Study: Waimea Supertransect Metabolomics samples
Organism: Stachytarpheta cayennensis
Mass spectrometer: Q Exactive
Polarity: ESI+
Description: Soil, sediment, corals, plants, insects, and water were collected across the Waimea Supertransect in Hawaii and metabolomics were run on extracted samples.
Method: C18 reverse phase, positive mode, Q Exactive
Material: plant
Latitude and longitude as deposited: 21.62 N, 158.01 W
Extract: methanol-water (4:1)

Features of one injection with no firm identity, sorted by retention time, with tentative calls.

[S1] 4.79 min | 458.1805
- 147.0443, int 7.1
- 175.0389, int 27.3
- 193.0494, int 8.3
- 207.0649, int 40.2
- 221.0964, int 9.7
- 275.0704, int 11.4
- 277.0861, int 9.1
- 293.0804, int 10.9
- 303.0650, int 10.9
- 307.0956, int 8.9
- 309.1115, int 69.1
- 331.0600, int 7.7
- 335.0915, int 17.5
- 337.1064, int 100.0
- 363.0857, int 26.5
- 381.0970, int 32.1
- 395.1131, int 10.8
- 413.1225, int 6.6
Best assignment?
Tentative composition C24H28NO8+.

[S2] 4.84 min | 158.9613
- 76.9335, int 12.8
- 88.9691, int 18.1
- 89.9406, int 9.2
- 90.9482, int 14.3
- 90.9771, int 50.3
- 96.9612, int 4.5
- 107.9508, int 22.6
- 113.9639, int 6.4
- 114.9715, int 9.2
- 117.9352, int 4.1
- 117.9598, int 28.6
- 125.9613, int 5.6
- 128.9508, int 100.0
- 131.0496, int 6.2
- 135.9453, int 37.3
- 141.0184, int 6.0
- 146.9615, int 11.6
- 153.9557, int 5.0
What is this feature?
Likely inorganic or metal-containing ion. (p = 0.80)

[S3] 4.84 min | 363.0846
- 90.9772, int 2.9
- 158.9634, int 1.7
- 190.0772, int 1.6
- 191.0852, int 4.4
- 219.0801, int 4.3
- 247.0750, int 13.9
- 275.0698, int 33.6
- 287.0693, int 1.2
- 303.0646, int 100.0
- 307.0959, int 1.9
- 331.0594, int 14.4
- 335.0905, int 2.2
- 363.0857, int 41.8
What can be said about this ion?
Tentative composition C21H15O6+.
